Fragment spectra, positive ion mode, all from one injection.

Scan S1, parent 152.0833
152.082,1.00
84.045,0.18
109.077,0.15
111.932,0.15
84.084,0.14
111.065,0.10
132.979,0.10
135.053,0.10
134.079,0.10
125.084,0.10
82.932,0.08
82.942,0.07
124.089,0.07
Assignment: Tentative composition C7H10N3O+. This scan alone may not settle the call. RT 13.6 min.

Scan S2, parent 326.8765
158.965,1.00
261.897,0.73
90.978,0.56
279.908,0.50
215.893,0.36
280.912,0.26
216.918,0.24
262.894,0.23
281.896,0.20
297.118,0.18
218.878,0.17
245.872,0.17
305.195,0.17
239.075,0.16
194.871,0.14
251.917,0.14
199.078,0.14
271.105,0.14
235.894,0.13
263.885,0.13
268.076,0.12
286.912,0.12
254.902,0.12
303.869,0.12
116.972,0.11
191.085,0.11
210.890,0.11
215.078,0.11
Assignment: Likely inorganic or metal-containing ion. This scan alone may not settle the call. RT 13.6 min.

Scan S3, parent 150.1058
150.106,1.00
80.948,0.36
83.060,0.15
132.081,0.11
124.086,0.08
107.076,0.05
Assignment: Formula: undetermined. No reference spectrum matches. RT 13.7 min.

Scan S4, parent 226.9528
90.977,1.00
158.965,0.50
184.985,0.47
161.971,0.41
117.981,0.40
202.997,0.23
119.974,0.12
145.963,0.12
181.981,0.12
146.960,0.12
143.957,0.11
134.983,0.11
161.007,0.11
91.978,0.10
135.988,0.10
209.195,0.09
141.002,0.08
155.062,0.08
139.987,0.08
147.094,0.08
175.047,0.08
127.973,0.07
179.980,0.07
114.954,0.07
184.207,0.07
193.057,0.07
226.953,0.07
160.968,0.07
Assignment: Likely inorganic or metal-containing ion. RT 13.8 min.

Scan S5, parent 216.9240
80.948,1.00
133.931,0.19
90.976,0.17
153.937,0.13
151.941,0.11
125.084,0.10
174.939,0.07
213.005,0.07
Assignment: Probably not a sample metabolite as such: salt cluster ion, C2O2ClF3Na3+. RT 13.8 min.

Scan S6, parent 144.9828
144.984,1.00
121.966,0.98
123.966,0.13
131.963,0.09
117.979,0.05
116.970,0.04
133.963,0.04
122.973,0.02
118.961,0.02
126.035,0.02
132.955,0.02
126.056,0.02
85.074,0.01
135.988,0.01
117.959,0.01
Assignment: Likely inorganic or metal-containing ion. RT 13.9 min.

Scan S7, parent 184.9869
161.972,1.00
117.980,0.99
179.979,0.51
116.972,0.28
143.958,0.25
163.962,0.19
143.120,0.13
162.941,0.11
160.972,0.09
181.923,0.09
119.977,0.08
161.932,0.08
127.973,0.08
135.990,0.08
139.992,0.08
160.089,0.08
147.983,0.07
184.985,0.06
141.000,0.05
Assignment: Likely inorganic or metal-containing ion. RT 13.9 min.

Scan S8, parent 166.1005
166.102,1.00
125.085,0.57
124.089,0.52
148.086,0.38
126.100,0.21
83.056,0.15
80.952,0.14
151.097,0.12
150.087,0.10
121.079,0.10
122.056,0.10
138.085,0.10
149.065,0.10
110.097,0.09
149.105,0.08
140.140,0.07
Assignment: Mass differences fit C2H2O to 124.089, CH3NO to 121.079. Formula: undetermined. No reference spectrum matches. RT 13.9 min.

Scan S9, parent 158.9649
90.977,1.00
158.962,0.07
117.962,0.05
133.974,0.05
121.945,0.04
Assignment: Likely inorganic or metal-containing ion. RT 14.0 min.

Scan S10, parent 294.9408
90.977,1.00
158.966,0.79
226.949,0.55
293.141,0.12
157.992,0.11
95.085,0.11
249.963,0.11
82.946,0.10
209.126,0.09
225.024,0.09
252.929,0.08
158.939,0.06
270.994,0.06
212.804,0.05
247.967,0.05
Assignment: Probably not a sample metabolite as such: salt cluster ion, C4O4F6Na3+. RT 14.0 min.

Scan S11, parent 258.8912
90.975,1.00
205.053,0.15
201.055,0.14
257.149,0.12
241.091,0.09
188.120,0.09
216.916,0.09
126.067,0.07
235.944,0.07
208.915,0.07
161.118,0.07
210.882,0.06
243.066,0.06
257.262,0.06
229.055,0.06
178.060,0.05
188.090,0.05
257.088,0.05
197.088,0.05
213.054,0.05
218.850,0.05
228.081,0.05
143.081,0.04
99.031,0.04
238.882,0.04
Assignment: Probably not a sample metabolite as such: salt cluster ion, CH5O4Cl2Na3K+. This scan alone may not settle the call. RT 14.1 min.

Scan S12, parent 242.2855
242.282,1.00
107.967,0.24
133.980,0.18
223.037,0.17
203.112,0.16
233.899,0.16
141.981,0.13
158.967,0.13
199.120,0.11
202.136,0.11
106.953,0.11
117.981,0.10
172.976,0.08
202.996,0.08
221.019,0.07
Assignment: Tentative composition C16H36N+. This scan alone may not settle the call. Some main peaks are unassigned, so the spectrum may be mixed. RT 14.2 min.

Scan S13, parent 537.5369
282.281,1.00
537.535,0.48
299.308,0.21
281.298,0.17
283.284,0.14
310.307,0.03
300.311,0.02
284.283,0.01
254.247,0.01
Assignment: [M+H]+ of C34H68N2O2; a weak lead is N-[2-(hexadecanoylamino)ethyl]hexadecanamide, CCCCCCCCCCCCCCCC(=O)NCCNC(=O)CCCCCCCCCCCCCCC or something close to it. Class: Fatty Acyls. RT 14.2 min.
Annotated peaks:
282.281: C18H36NO+
299.308: C18H39N2O+
537.535: C34H69N2O2+ (precursor)
Possible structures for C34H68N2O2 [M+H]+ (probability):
N-[2-(hexadecanoylamino)ethyl]hexadecanamide, CCCCCCCCCCCCCCCC(=O)NCCNC(=O)CCCCCCCCCCCCCCC, p=0.68
none of these, p=0.32

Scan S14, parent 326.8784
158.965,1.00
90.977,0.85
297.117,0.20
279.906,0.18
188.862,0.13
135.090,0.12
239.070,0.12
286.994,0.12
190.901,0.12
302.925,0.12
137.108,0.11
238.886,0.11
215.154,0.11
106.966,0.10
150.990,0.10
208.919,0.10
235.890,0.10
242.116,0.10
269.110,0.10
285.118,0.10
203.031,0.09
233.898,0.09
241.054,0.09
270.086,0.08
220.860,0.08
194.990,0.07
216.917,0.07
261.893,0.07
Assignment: Likely inorganic or metal-containing ion. This scan alone may not settle the call. RT 14.3 min.

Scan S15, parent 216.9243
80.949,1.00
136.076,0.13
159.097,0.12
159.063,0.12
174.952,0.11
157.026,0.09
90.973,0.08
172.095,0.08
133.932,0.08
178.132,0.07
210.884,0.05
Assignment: Probably not a sample metabolite as such: salt cluster ion, C2O2ClF3Na3+. This scan alone may not settle the call. RT 14.3 min.

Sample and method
Organism or sample type: Citrus sinensis
Mass spectrometer: maXis 4G
Preparation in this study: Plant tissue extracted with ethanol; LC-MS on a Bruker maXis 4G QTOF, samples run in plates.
Run details: genotype: rootstock: Swingle; hlb disease rating: 3.5; material: Leaf; strain: Hamlin; health: Sick
Dataset: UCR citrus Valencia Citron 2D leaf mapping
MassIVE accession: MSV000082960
